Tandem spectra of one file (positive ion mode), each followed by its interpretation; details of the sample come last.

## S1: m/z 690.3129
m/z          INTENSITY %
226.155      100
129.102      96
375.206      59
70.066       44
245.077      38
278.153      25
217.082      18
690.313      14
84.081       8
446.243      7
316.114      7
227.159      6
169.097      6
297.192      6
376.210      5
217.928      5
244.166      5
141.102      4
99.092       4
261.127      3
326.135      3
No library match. No formula scored well. Low-mass fragments fit 169.097 C8H13N2O2+, 129.102 C6H13N2O+, 84.081 C5H10N+. RT = 5.3 min

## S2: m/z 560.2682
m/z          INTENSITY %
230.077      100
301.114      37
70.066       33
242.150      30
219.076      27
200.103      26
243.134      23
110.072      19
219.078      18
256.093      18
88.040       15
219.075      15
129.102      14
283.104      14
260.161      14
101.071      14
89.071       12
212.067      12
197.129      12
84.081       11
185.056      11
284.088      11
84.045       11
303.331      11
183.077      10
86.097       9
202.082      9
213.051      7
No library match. No formula scored well. Low-mass fragments fit 129.102 C6H13N2O+, 110.072 C5H8N3+, 101.071 C4H9N2O+, 89.071 C3H9N2O+, 88.040 C3H6NO2+, 86.097 C5H12N+, 84.081 C5H10N+, 84.045 C4H6NO+, 70.066 C4H8N+. Possible markers: 110.072 (histidine immonium), 70.066 (proline immonium). RT = 5.2 min

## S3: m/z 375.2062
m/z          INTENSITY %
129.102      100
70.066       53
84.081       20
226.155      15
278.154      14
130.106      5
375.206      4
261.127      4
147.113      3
C16H31N4O4S+; most likely C16H30N4O4S as [M+H]+. No structure assigned. Confidence 0.85. RT = 5.2 min.
Chance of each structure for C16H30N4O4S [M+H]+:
Pro-Lys-Met, CSCCC(NC(=O)C(CCCCN)NC(=O)C1CCCN1)C(=O)O: 37%
methionylprolyllysine, CSCCC(N)C(=O)N1CCCC1C(=O)NC(CCCCN)C(=O)O: 13%
Pro-Met-Lys, CSCCC(NC(=O)C1CCCN1)C(=O)NC(CCCCN)C(=O)O: 8%
Lys-Pro-Met, CSCCC(NC(=O)C1CCCN1C(=O)C(N)CCCCN)C(=O)O: 4%
Lys-Met-Pro, CSCCC(NC(=O)C(N)CCCCN)C(=O)N1CCCC1C(=O)O: 3%
not listed: 35%
Peak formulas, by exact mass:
70.066 = C4H8N+
84.081 = C5H10N+
129.102 = C6H13N2O+
226.155 = C11H20N3O2+ (C5H11NO2S lost)
261.127 = C11H21N2O3S+ (C5H10N2O lost)
278.154 = C11H24N3O3S+ (C5H7NO lost)
375.206 = C16H31N4O4S+ precursor

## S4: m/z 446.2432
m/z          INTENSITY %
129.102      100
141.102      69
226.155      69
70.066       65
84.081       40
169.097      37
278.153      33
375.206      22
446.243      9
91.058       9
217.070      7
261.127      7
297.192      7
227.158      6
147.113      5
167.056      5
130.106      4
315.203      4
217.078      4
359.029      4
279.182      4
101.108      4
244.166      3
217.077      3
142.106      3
C19H36N5O5S+; most likely C19H35N5O5S as [M+H]+. No structure assigned. Likely class: Polypeptides. Confidence 0.83. RT = 5.3 min.
Peak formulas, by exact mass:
70.066 = C4H8N+
84.081 = C5H10N+
91.058 = C4H11S+
129.102 = C6H13N2O+
141.102 = C7H13N2O+
147.113 = C6H15N2O2+
169.097 = C8H13N2O2+
226.155 = C11H20N3O2+
261.127 = C11H21N2O3S+ (C8H15N3O2 lost)
278.153 = C11H24N3O3S+ (C8H12N2O2 lost)
297.192 = C14H25N4O3+ (C5H11NO2S lost)
315.203 = C14H27N4O4+ (C5H9NOS lost)
375.206 = C16H31N4O4S+ (C3H5NO lost)
446.243 = C19H36N5O5S+ precursor

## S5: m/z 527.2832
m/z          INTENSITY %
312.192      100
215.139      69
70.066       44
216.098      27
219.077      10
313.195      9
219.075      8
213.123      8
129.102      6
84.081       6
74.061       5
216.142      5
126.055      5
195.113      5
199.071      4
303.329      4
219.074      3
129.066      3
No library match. No formula scored well. Low-mass fragments fit 129.102 C6H13N2O+, 126.055 C6H8NO2+, 84.081 C5H10N+, 74.061 C3H8NO+, 70.066 C4H8N+. Possible markers: 70.066 (proline immonium). RT = 5.2 min

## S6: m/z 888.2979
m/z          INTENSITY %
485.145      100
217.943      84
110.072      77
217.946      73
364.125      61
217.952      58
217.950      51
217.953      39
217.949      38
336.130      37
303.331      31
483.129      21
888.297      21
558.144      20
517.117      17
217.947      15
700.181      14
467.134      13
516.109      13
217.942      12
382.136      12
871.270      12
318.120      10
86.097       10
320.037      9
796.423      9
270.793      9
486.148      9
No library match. No formula scored well. Low-mass fragments fit 110.072 C5H8N3+, 86.097 C5H12N+. Possible markers: 110.072 (histidine immonium). RT = 5.1 min

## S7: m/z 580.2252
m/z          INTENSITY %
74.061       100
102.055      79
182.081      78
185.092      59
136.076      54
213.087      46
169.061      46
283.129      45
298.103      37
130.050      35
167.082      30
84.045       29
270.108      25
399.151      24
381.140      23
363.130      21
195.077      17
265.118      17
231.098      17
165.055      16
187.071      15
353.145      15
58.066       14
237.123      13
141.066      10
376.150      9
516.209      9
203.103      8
Tentative composition C25H34N5O11+. Confidence 0.85. RT = 5.3 min.
Peak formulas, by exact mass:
58.066 = C3H8N+
74.061 = C3H8NO+
84.045 = C4H6NO+
102.055 = C4H8NO2+
130.050 = C5H8NO3+
136.076 = C8H10NO+
141.066 = C6H9N2O2+
165.055 = C9H9O3+
167.082 = C8H11N2O2+
169.061 = C7H9N2O3+
182.081 = C9H12NO3+
185.092 = C8H13N2O3+
187.071 = C7H11N2O4+
195.077 = C9H11N2O3+
203.103 = C8H15N2O4+
213.087 = C9H13N2O4+
231.098 = C9H15N2O5+
237.123 = C12H17N2O3+
265.118 = C13H17N2O4+
270.108 = C11H16N3O5+
283.129 = C13H19N2O5+
298.103 = C12H16N3O6+
376.150 = C18H22N3O6+
399.151 = C16H23N4O8+ (C9H11NO3 lost)
516.209 = C24H30N5O8+ (CH2O2 + H2O lost)

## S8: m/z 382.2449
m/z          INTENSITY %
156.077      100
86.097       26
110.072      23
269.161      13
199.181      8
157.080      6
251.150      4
[M+H]+ of C18H31N5O4; a weak lead is CCC(C)C(NC(=O)C(N)CC(C)C)C(=O)NC(Cc1cnc[nH]1)C(=O)O or something close to it. Likely class: Polypeptides. Confidence 0.52. RT = 5.3 min.
Peak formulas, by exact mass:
86.097 = C5H12N+
110.072 = C5H8N3+
156.077 = C6H10N3O2+
199.181 = C11H23N2O+ (C7H9N3O3 lost)
269.161 = C12H21N4O3+ (C6H11NO lost)

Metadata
Organism or sample type: Vipera
Instrument: Q Exactive HF
Preparation in this study: Venom samples analysed native or reduced with TCEP; top-down LC-MS/MS on Q Exactive HF.
Material: venom
Treatment: native (not reduced)
Title: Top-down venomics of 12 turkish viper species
